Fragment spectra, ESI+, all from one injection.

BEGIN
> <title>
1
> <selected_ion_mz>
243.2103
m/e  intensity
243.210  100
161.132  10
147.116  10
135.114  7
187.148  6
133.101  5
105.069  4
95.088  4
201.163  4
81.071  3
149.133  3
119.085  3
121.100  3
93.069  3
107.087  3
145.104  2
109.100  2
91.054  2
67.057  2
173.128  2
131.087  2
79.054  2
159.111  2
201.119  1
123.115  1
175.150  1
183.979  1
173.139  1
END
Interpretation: Ion formula C18H27+; adduct and structure open. Eluted at 10.6 min.

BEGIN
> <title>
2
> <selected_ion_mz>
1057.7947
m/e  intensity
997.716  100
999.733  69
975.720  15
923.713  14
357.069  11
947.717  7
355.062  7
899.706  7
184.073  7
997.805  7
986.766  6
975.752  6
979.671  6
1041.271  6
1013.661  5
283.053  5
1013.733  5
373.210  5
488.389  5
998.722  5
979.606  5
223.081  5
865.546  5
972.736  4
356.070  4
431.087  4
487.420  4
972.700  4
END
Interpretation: Tentative composition C69H105N2O6+. Another ion of the same compound would help confirm this. Eluted at 9.9 min.
Peak assignments: 373.210: C21H29N2O4+; 488.389: C34H50NO+; 947.717: C63H95O6+ (loss of C6H10N2); 986.766: C66H100NO5+ (loss of C3H5NO); 997.716: C66H95NO6+•; 999.733: C66H97NO6+•; 1013.733: C66H97N2O6+ (loss of C3H8)

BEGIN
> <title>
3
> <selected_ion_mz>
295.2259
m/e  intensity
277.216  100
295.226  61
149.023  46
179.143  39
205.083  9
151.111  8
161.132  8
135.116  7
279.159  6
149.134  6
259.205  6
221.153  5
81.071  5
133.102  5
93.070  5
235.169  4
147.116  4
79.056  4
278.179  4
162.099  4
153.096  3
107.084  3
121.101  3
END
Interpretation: Likely formula C18H30O3 ([M+H]+, ion C18H31O3+). Eluted at 9.5 min.
Peak assignments: 81.071: C6H9+; 93.070: C7H9+; 133.102: C10H13+ (loss of C8H18O3); 135.116: C10H15+ (loss of C8H16O3); 147.116: C11H15+ (loss of C7H16O3); 149.134: C11H17+ (loss of C7H14O3); 151.111: C10H15O+ (loss of C8H16O2); 161.132: C12H17+ (loss of C6H14O3); 179.143: C12H19O+ (loss of C6H12O2); 221.153: C14H21O2+ (loss of C4H10O); 235.169: C15H23O2+ (loss of C3H8O); 259.205: C18H27O+ (loss of 2 H2O); 277.216: C18H29O2+ (loss of H2O); 295.226: precursor

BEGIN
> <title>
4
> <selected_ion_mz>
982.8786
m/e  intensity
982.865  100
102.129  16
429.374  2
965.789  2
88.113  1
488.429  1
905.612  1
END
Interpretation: Tentative composition C63H116NO6+. This scan alone may not settle the call. Eluted at 10.4 min.
Peak assignments: 429.374: C29H49O2+

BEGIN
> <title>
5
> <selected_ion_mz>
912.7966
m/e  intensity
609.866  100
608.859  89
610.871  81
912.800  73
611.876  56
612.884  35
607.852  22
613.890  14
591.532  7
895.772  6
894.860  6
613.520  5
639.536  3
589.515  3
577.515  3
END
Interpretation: Tentative composition C58H106NO6+. Some main peaks are unassigned, so the spectrum may be mixed. Eluted at 10.5 min.

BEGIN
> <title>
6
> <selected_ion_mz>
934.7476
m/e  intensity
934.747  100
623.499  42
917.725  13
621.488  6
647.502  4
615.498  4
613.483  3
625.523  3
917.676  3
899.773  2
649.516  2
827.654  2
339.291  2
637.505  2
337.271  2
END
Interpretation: Likely formula C59H96O7 ([M+NH4]+, ion C59H100NO7+). Eluted at 9.6 min.
Peak assignments: 339.291: C21H39O3+; 613.483: C39H65O5+; 615.498: C39H67O5+; 621.488: C41H65O4+; 623.499: C41H67O4+; 637.505: C38H69O7+; 647.502: C43H67O4+; 649.516: C43H69O4+; 917.725: C59H97O7+ (loss of NH3); 934.747: precursor

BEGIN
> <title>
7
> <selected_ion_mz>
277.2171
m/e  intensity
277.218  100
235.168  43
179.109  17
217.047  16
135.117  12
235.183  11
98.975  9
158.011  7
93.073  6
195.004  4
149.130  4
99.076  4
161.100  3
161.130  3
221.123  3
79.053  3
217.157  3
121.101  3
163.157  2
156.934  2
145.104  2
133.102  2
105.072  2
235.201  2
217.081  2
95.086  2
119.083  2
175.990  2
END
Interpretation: Tentative composition C18H29O2+. Eluted at 9.5 min.

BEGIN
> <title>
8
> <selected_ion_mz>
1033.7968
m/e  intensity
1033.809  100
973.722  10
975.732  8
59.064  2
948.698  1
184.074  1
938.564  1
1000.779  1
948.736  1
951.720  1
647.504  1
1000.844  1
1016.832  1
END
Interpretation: Tentative composition C67H105N2O6+. Another ion of the same compound would help confirm this. Eluted at 9.9 min.
Peak assignments: 184.074: C12H10NO+; 948.698: C61H92N2O6+•; 973.722: C65H97O6+ (loss of C2H8N2); 975.732: C64H97NO6+•; 1033.809: precursor

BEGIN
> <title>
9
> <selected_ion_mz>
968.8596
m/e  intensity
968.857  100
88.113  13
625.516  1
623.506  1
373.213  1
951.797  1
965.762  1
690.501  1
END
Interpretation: Tentative composition C62H114NO6+. This scan alone may not settle the call. Eluted at 10.4 min.
Peak assignments: 625.516: C41H69O4+; 968.857: precursor

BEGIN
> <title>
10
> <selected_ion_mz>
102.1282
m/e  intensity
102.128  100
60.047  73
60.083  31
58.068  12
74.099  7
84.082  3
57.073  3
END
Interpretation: Tentative composition C6H16N+. Eluted at 9.8 min.

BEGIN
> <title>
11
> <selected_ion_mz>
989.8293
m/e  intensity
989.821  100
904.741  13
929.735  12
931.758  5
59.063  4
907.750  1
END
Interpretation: Tentative composition C63H109N2O6+. Another ion of the same compound would help confirm this. Eluted at 10.4 min.
Peak assignments: 904.741: C58H98NO6+ (loss of C5H11N); 931.758: C60H101NO6+•; 989.821: precursor

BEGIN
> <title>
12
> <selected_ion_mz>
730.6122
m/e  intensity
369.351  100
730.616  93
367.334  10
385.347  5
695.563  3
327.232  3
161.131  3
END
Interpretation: Probably CE 22:6;O, C49H76O3, as [M+NH4]+. Eluted at 9.7 min.
Peak assignments: 367.334: C27H43+; 369.351: C27H45+; 385.347: C27H45O+; 730.616: precursor

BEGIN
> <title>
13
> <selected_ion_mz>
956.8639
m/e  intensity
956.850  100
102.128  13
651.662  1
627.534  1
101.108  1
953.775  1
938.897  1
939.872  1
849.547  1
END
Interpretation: Tentative composition C61H114NO6+. This scan alone may not settle the call. Eluted at 10.3 min.
Peak assignments: 627.534: C41H71O4+; 651.662: C43H87O3+

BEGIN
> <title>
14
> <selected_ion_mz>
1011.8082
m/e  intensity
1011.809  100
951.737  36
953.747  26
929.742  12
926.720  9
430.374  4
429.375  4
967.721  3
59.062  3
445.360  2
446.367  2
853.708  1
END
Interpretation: Tentative composition C65H107N2O6+. Another ion of the same compound would help confirm this. Eluted at 10.2 min.
Peak assignments: 429.375: C29H49O2+; 445.360: C31H45N2+; 926.720: C60H96NO6+ (loss of C5H11N); 929.742: C64H97O4+ (loss of CH10N2O2); 951.737: C63H99O6+ (loss of C2H8N2); 953.747: C62H99NO6+•; 1011.809: precursor

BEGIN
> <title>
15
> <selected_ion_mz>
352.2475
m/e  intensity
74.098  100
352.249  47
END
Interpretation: Tentative composition C20H34NO4+. This scan alone may not settle the call. Eluted at 9.7 min.

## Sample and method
Source: Mus musculus
Sample: material: plasma; time: 16 weeks of age; strain: C57BL/6; treatment: high-fat diet
Dataset: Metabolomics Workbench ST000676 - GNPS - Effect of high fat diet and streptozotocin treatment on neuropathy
